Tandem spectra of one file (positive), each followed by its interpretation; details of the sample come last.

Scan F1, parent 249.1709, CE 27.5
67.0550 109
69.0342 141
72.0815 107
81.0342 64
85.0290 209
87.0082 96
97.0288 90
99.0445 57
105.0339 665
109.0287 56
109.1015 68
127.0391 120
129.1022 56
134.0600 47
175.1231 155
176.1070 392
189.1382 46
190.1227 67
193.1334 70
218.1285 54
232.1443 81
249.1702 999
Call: Neutral losses: NH3 to 232.1443. Peaks explained: 176.1070 C11H14NO+, 175.1231 C11H15N2+, 105.0339 C7H5O+, 69.0342 C4H5O+. Best ion formula, uncertain: C13H21N4O+. Confidence 0.58.
Chance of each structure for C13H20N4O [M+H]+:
- 11% CN(CCCCNC(=O)c1ccccc1)C(=N)N (in silico)
- 4% N-[5-(diaminomethylideneamino)pentyl]benzamide, N=C(N)NCCCCCNC(=O)c1ccccc1 (in silico)
- 85% none of these

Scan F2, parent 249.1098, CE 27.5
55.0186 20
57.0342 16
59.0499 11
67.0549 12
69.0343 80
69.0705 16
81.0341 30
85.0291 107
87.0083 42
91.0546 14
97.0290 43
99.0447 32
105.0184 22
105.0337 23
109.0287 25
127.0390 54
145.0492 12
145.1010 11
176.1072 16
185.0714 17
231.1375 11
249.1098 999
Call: Small ions: 127.0390 C6H7O3+, 99.0447 C5H7O2+, 97.0290 C5H5O2+. No formula scored well. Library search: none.

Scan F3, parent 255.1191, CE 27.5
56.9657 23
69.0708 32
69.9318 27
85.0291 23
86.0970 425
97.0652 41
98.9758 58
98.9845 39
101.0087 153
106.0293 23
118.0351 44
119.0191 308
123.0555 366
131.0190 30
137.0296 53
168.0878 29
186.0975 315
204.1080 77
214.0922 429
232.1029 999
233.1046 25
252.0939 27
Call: No formula scored well. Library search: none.

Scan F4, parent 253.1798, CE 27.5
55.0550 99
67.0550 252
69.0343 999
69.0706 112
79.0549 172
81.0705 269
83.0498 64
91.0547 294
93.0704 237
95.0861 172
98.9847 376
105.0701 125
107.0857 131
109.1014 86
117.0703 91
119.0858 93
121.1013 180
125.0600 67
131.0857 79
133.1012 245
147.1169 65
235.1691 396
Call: Neutral losses: H2O to 235.1691. Peaks explained: 235.1691 C15H23O2+, 133.1012 C10H13+, 91.0547 C7H7+, 81.0705 C6H9+, 69.0343 C4H5O+, 67.0550 C5H7+. Tentatively the lipid FA 15:3;O (C15H24O3, [M+H]+). Confidence 0.51.

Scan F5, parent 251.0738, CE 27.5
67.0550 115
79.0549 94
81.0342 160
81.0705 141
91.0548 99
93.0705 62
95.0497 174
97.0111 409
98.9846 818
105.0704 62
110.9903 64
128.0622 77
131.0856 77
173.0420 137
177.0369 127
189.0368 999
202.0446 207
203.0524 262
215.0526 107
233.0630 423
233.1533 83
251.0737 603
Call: Neutral losses: H2O to 233.0630, 2 H2O to 215.0526. Peaks explained: 233.0630 C13H13O2S+, 189.0368 C11H9OS+, 97.0111 C5H5S+. Likely formula C13H14O3S ([M+H]+, ion C13H15O3S+). Confidence 0.86.
Chance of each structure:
- 7% Ethofumesate, CCOC1Oc2ccc(OS(C)(=O)=O)cc2C1(C)C as [M+H-2H2O]+
- 4% (2-methoxyphenyl)-(3-methoxythiophen-2-yl)methanol, COc1ccccc1C(O)c1sccc1OC as [M+H]+
- 4% Cc1ccc(SC2CC(=O)C3OCC2O3)cc1 as [M+H]+
- 85% none of these

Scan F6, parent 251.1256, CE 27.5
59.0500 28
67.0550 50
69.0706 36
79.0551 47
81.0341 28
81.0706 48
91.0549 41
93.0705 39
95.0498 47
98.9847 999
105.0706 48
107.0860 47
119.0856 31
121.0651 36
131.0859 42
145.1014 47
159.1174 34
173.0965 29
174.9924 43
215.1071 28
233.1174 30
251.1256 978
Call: Best ion formula, uncertain: C12H20NaO4+. This spectrum alone may not be enough to confirm it. Confidence 0.71.

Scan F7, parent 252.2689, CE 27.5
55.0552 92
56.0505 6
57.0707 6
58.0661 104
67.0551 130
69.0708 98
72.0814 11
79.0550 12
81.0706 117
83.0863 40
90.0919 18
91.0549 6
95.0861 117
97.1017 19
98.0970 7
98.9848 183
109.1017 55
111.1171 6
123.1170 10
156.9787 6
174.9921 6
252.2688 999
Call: Assigned ions: 95.0861 C7H11+, 81.0706 C6H9+, 67.0551 C5H7+. Ion formula C17H34N+; adduct and structure open. Confidence 1.00.
Chance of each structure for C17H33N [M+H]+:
- 10% N-ethylpentadeca-4,14-dien-1-amine, C=CCCCCCCCCC=CCCCNCC
- 7% 2-methyl-6-[(E)-undec-2-enyl]piperidine, CCCCCCCCC=CCC1CCCC(C)N1
- 3% C=CCCCCCCCCC=CCCCN(C)C (in silico)
- 80% none of these

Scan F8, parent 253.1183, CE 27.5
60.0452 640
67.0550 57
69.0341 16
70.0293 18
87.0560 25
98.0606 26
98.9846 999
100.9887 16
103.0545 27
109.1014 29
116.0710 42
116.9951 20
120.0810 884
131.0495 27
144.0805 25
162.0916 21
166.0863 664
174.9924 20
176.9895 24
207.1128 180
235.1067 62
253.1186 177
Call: Neutral losses: CH2O2 to 207.1128. Fragment formulas: 207.1128 C11H15N2O2+, 166.0863 C9H12NO2+, 120.0810 C8H10N+, 60.0452 C2H6NO+. Ion formula C12H17N2O4+; adduct and structure open. Likely class: Carboxylic acids and derivatives. Confidence 1.00.

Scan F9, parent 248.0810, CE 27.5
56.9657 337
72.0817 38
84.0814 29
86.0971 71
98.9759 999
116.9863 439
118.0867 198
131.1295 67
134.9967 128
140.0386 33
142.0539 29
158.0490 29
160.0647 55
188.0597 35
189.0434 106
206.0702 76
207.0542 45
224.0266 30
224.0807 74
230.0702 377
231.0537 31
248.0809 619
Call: Reads as calcium adduct ion (CaC8H18NO5+). Confidence 0.68.

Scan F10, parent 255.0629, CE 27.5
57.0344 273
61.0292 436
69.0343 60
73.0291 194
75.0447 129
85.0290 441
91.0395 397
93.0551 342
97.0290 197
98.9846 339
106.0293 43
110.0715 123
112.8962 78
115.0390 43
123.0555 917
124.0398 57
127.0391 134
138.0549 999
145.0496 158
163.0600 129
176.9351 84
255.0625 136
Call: Small ions: 138.0549 C7H8NO2+, 123.0555 C6H7N2O+, 85.0290 C4H5O2+. No formula scored well. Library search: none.

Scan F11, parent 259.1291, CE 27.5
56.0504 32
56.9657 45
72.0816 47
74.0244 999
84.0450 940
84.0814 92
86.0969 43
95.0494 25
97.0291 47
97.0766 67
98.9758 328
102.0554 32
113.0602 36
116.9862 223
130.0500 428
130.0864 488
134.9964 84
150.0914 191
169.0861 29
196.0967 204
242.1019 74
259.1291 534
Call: Neutral losses: C5H7NO3 to 130.0864. Peaks explained: 196.0967 C10H14NO3+, 150.0914 C9H12NO+, 130.0864 C6H12NO2+, 130.0500 C5H8NO3+, 84.0450 C4H6NO+, 74.0244 C2H4NO2+. Likely formula C11H18N2O5 ([M+H]+, ion C11H19N2O5+). Likely class: Carboxylic acids and derivatives. Confidence 0.88.
Chance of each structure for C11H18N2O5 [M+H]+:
- 12% C=C(C)CC(NC(=O)CCC(N)C(=O)O)C(=O)O (in silico)
- 88% none of these

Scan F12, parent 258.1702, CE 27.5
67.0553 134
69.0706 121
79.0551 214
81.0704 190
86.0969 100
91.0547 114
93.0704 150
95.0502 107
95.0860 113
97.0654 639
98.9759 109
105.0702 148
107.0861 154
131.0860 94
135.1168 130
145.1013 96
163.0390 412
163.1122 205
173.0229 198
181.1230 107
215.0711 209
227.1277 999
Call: Neutral losses: CH5N to 227.1277. Main product ions: 227.1277 C12H19O4+, 163.1122 C11H15O+, 107.0861 C8H11+, 97.0654 C6H9O+, 81.0704 C6H9+, 79.0551 C6H7+. Best ion formula, uncertain: C13H24NO4+. Confidence 0.83.

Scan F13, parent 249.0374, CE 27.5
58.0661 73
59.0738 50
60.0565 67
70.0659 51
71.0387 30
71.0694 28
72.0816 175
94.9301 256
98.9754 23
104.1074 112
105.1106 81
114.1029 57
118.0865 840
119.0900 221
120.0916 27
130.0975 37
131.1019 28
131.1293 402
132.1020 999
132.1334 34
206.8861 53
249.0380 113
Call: No formula scored well. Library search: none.

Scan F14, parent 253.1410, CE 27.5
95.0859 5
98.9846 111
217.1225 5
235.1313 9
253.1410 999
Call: Assigned ions: 235.1313 C12H20NaO3+, 95.0859 C7H11+. Best ion formula, uncertain: C12H22NaO4+. Confidence 0.83.

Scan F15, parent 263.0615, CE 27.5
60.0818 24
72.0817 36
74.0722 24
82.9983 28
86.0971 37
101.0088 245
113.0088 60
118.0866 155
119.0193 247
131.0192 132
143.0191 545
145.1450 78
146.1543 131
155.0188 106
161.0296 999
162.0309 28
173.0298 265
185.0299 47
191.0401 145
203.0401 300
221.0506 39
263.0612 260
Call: Neutral losses: C2H4O2 to 203.0401, C5H8O4 to 131.0192, C6H10O5 to 101.0088. No formula scored well. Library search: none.

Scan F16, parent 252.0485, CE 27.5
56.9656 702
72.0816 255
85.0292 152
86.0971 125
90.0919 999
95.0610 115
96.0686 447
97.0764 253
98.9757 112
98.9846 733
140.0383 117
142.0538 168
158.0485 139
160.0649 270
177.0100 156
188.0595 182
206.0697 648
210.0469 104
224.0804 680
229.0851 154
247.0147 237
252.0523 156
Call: No formula scored well. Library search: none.

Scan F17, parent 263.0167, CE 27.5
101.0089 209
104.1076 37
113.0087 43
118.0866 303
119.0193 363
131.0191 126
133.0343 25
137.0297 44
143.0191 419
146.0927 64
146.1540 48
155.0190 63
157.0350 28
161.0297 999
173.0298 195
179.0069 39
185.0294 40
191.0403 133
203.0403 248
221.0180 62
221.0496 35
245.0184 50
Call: No formula scored well. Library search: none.

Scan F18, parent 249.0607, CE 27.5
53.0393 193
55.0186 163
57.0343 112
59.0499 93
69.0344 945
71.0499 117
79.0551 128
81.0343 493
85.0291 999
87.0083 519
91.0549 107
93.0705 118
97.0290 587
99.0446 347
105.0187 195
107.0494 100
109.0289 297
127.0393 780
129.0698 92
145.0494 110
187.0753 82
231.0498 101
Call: Neutral losses: H2O to 231.0498, C6H10O5 to 87.0083. Fragment formulas: 85.0291 C4H5O2+, 69.0344 C4H5O+. Tentatively O=C(O)CC(=O)OCC1OC(O)C(O)C(O)C1O or a related isomer (C9H14O9, [M+H-H2O]+). Confidence 0.52.
Chance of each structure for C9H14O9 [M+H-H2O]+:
- 52% O=C(O)CC(=O)OCC1OC(O)C(O)C(O)C1O
- 4% O=CC(O)C(O)C(O)C(O)COC(=O)CC(=O)O
- 44% none of these

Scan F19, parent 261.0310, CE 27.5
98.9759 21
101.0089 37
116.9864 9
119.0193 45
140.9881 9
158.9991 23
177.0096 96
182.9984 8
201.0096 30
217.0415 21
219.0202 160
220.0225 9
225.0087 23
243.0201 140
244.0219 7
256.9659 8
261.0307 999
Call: Neutral losses: H2O to 243.0201, C2H2O to 219.0202, CO2 to 217.0415, C2H4O2 to 201.0096. No formula scored well. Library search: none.

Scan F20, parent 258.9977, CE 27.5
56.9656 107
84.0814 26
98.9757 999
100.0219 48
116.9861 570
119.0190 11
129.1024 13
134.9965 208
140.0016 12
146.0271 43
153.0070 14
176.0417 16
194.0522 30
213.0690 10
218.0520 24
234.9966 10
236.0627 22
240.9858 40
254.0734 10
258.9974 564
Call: Likely inorganic or metal-containing ion. Confidence 0.80.

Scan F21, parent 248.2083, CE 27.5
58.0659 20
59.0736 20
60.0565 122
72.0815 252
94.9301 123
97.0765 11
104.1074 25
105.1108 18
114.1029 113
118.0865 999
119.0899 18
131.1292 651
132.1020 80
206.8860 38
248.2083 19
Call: Small ions: 131.1292 C5H15N4+, 114.1029 C5H12N3+. Tentative formulas, best first: C10H26N5O2+ (score 0.38, explains 58%). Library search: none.

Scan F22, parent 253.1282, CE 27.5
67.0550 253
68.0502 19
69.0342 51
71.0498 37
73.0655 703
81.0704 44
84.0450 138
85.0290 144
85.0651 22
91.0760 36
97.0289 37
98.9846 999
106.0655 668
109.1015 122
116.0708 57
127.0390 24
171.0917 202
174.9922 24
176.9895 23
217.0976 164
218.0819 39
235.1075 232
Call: Neutral losses: C6H12O6 to 73.0655. Best ion formula, uncertain: C10H21O7+. This spectrum alone may not be enough to confirm it. Some main peaks are unassigned, so the spectrum may be mixed.

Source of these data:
Study organism: Rostellularia procumbens
MS platform: Q Exactive
Title: Reference metabolome of Rostellularia procumbens, several tissues, redundant spectra removed
